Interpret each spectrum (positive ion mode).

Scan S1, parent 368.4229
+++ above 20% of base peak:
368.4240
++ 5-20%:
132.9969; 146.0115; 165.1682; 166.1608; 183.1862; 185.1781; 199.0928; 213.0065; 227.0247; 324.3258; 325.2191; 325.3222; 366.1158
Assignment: Best ion formula, uncertain: C25H54N+. A better scan would help confirm this. RT 11.6 min.

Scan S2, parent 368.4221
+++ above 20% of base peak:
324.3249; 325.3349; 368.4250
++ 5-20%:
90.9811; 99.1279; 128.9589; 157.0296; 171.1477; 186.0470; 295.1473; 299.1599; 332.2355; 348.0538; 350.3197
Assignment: Best ion formula, uncertain: C25H54N+. A better scan would help confirm this. RT 12.2 min.

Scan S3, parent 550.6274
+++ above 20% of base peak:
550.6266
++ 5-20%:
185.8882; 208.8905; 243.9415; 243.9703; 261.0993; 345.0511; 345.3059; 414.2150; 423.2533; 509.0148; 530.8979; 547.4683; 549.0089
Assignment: Best ion formula, uncertain: C38H80N+. A better scan would help confirm this. Much of the strong signal is not assigned to this ion. RT 12.4 min.

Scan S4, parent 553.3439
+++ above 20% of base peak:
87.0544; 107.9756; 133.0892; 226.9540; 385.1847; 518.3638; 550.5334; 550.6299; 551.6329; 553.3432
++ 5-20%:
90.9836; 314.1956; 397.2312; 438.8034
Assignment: Low-mass fragments fit 87.0544 C3H7N2O+. No formula scored well. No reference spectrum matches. RT 12.6 min.

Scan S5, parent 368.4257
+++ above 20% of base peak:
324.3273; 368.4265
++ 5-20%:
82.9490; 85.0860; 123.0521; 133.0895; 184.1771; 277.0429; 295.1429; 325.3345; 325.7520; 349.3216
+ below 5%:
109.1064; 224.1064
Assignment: Best ion formula, uncertain: C25H54N+. A better scan would help confirm this. RT 12.7 min.

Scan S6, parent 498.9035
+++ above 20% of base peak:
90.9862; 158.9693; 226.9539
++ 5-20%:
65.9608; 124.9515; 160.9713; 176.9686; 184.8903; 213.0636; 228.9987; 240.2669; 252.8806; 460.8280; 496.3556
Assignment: Likely inorganic or metal-containing ion. RT 13.2 min.

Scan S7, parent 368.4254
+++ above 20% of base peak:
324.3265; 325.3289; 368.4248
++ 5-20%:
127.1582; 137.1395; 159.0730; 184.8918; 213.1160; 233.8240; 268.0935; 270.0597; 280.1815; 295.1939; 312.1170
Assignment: Best ion formula, uncertain: C25H54N+. A better scan would help confirm this. RT 13.2 min.

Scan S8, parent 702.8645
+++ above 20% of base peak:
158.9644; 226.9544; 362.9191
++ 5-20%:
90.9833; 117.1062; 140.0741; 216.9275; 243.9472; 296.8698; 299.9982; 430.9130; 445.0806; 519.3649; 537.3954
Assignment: Reads as salt cluster ion (C10H6O16F6Na9+). A better scan would help confirm this. RT 13.2 min.

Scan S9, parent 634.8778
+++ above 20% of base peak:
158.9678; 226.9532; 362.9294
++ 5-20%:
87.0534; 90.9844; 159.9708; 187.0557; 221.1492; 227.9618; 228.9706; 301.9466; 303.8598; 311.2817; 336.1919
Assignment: Likely inorganic or metal-containing ion. A better scan would help confirm this. RT 13.2 min.

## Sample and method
Species: Mus musculus
MS platform: maXis
Sample metadata: genotype: germ free; sex: female; extract: ethanol-water (9:1); health: healthy; method: extraction ethanol-water (9:1); C18 positive ESI
Project: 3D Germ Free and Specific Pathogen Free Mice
